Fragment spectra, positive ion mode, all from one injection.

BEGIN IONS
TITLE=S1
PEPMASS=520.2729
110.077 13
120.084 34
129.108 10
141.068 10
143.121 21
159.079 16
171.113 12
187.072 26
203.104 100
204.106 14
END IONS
Tentative composition C25H38N5O7+. Observed at 3.3 min.
Fragment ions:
  203.104 C8H15N2O4+
  187.072 C7H11N2O4+
  171.113 C8H15N2O2+
  159.079 C9H9N3+•

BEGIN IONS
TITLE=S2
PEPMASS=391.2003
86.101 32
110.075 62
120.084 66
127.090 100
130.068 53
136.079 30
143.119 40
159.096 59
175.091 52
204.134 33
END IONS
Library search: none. No formula scored well. Low-mass fragments fit 143.119 C7H15N2O+. Observed at 3.2 min.

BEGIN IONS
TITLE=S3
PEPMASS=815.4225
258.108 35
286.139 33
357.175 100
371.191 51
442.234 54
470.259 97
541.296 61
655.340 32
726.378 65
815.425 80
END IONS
Tentative composition C34H59N10O13+. Observed at 3.1 min.
Fragment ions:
  815.425 C34H59N10O13+ precursor
  726.378 C31H52N9O11+ (C3H7NO2 lost)

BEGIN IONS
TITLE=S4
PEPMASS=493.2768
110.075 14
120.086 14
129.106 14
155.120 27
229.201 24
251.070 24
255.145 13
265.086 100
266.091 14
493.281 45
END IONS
C28H37N4O4+; most likely C28H36N4O4 as [M+H]+. No structure assigned. A better scan would help confirm this. Observed at 3.3 min.
Structure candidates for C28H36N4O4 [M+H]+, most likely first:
  O=C1C2c3cc(ccc3OC2c2ccc(O)cc2)C2CC(O)=NCCCN1CCCCNCCCN2, p=0.25
  O=C1CC2NCCCNCCCCN(CCCN1)C(=O)C=Cc1ccc(O)c(c1)Oc1ccc2cc1, p=0.09
  O=C1CC2NCCCNCCCCN(CCCN1)C(=O)C1c3c(cccc32)OC1c1ccc(O)cc1, p=0.08
  O=C1CC2NCCCCNCCCN(CCCN1)C(=O)C1c3cc2ccc3OC1c1ccc(O)cc1, p=0.04
  other, p=0.54
Fragment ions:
  493.281 C28H37N4O4+ precursor
  265.086 C15H11N3O2+•
  155.120 C8H15N2O+

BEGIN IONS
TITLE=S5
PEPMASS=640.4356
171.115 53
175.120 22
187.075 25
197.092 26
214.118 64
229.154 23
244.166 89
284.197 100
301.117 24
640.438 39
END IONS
C31H58N7O7+; most likely C31H57N7O7 as [M+H]+. No structure assigned. A better scan would help confirm this. Observed at 3.2 min.
Fragment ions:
  640.438 C31H58N7O7+ precursor
  301.117 C11H17N4O6+
  244.166 C11H22N3O3+
  214.118 C7H14N6O2+•
  197.092 C9H13N2O3+
  187.075 C10H9N3O+•
  175.120 C6H15N4O2+

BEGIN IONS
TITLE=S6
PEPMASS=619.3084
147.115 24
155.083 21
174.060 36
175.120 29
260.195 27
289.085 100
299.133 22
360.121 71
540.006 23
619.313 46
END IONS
C26H47N6O9S+; most likely C26H46N6O9S as [M+H]+. No structure assigned. A better scan would help confirm this. Observed at 3.3 min.
Fragment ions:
  619.313 C26H47N6O9S+ precursor
  360.121 C9H22N5O8S+
  175.120 C6H15N4O2+
  174.060 C7H12NO2S+

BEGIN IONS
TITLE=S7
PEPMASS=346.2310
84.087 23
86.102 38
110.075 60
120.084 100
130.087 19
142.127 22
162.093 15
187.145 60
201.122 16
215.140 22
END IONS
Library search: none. No formula scored well. Low-mass fragments fit 130.087 C6H12NO2+. Observed at 3.4 min.

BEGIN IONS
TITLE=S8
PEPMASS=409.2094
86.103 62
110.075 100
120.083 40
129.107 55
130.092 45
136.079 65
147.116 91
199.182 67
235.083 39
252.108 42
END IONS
Tentative composition C24H29N2O4+. A better scan would help confirm this. Observed at 3.3 min.

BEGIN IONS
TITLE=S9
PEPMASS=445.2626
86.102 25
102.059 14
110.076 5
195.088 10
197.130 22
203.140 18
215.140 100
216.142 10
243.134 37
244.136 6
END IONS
C20H37N4O7+; most likely C20H36N4O7 as [M+H]+. No structure assigned. Observed at 3.3 min.
Fragment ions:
  243.134 C11H19N2O4+
  215.140 C10H19N2O3+
  203.140 C9H19N2O3+
  197.130 C10H17N2O2+

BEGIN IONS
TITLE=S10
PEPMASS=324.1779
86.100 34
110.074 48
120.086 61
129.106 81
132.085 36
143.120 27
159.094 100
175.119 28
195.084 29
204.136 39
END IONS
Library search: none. No formula scored well. Observed at 3.3 min.

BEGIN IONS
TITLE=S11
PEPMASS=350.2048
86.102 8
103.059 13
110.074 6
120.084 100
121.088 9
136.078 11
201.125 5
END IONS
Ion formula C18H28N3O4+; adduct and structure open. A better scan would help confirm this. Much of the strong signal is not assigned to this ion. Observed at 3.2 min.

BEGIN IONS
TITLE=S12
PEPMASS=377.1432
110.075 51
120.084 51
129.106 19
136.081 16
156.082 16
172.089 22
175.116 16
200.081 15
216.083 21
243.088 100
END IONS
Tentatively Riboflavin, Cc1cc2nc3c(=O)[nH]c(=O)nc-3n(CC(O)C(O)C(O)CO)c2cc1C (C17H20N4O6, [M+H]+). Observed at 3.2 min.
Structure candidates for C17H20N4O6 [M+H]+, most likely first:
  Riboflavin, Cc1cc2nc3c(=O)[nH]c(=O)nc-3n(CC(O)C(O)C(O)CO)c2cc1C, p=0.58
  Cc1ccc2c(nc3c(=O)[nH]c(=O)nc-3n2CC(O)C(O)C(O)CO)c1C, p=0.10
  Cc1cc2nc3[nH]c(=O)n(CC(O)C(O)C(O)CO)c(=O)c3nc2cc1C, p=0.03
  other, p=0.29
Fragment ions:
  216.083 C16H10N+ (CH11N3O6 lost)
  172.089 C12H12O+•
  156.082 C11H10N+

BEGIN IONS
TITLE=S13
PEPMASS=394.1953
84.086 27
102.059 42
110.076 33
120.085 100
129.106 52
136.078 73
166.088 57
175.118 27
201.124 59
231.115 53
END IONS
Ion formula C19H28N3O6+; adduct and structure open. Much of the strong signal is not assigned to this ion. Observed at 3.3 min.

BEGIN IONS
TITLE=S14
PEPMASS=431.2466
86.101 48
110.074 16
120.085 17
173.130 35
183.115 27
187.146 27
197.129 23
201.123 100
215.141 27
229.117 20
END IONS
C19H35N4O7+; most likely C19H34N4O7 as [M+H]+. No structure assigned. A better scan would help confirm this. Observed at 3.3 min.
Fragment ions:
  215.141 C10H19N2O3+
  201.123 C9H17N2O3+
  197.129 C10H17N2O2+
  187.146 C9H19N2O2+
  183.115 C9H15N2O2+

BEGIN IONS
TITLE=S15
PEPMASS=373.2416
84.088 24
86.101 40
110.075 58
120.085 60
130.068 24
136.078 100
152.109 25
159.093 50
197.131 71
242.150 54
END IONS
Ion formula C17H33N4O5+; adduct and structure open. A better scan would help confirm this. Much of the strong signal is not assigned to this ion. Observed at 3.4 min.

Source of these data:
Organism or sample type: Mus musculus
Acquired on: maXis 4G
Material: ileum
Treatment: PLT bile acid gavage
Extract: methanol-water (7:3)
Project: Bile acids gavage experiment
